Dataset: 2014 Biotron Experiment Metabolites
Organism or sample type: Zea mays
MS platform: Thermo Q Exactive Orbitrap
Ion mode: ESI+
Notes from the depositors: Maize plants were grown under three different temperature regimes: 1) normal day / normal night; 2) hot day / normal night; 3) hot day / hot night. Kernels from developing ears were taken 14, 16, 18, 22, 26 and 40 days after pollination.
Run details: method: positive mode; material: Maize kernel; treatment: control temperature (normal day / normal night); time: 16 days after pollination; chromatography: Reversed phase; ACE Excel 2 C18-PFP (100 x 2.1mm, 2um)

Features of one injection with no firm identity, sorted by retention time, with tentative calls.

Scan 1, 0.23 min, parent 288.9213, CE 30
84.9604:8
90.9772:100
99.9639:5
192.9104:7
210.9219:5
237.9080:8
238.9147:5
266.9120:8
Reads as inorganic or metal-containing ion.

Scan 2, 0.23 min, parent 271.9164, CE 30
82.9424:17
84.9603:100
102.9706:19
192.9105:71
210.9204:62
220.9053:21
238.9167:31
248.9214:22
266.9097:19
Reads as inorganic or metal-containing ion.

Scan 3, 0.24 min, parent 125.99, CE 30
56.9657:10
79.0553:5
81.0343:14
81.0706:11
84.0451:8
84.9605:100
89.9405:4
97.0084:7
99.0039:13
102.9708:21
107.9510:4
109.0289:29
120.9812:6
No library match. Formula: undetermined.

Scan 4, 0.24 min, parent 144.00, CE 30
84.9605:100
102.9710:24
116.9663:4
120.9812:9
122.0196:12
Reads as inorganic or metal-containing ion.

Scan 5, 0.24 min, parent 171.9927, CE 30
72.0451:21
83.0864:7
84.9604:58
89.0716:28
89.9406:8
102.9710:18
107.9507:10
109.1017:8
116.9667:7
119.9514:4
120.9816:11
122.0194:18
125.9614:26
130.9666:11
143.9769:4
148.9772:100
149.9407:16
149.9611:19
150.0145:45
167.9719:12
Likely calcium adduct ion: CaC5H5N2ONa+.

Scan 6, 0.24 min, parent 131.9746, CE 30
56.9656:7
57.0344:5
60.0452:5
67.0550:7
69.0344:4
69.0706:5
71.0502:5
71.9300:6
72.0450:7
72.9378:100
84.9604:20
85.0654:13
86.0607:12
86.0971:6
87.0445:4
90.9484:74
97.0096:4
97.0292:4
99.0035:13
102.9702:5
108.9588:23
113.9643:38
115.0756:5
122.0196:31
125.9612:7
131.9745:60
Reads as inorganic or metal-containing ion. The spectrum may be mixed.

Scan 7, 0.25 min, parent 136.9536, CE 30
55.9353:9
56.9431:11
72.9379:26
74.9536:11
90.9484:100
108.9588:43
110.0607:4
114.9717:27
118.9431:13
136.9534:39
Reads as inorganic or metal-containing ion.

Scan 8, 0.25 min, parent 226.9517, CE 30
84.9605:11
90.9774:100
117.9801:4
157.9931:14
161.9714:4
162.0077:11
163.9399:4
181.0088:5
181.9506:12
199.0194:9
Reads as inorganic or metal-containing ion.

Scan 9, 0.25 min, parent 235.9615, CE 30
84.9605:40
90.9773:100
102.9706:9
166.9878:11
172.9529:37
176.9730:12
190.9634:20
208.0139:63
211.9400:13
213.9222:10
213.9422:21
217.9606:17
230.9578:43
Reads as inorganic or metal-containing ion.

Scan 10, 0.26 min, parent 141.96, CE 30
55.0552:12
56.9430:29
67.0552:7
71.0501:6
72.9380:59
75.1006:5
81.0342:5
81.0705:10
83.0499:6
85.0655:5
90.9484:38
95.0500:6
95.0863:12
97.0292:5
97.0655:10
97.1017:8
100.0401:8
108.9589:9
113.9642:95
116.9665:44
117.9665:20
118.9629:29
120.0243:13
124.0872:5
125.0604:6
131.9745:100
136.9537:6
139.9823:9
Reads as inorganic or metal-containing ion.

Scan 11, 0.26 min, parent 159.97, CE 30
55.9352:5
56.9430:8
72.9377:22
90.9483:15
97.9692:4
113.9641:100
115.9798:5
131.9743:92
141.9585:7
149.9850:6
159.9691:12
Reads as inorganic or metal-containing ion.

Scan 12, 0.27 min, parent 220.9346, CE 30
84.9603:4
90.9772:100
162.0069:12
Reads as inorganic or metal-containing ion.

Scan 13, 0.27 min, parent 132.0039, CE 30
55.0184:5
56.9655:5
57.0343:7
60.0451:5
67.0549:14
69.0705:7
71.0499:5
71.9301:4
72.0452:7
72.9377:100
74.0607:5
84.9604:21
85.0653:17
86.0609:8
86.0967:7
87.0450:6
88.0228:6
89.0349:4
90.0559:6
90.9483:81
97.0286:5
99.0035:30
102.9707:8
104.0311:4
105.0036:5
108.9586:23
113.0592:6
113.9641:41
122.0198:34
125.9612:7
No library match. Formula: undetermined. The spectrum may be mixed.

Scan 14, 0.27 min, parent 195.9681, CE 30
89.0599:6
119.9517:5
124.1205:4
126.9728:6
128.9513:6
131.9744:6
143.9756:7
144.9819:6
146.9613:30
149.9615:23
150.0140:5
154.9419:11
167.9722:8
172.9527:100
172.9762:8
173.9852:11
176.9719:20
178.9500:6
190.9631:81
Reads as inorganic or metal-containing ion. The spectrum may be mixed.

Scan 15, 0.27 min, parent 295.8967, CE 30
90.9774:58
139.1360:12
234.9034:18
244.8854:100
Reads as inorganic or metal-containing ion.

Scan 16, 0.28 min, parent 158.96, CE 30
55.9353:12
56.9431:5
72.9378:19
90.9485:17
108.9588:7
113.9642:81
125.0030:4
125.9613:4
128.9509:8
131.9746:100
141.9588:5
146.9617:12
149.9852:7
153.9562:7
Reads as inorganic or metal-containing ion.
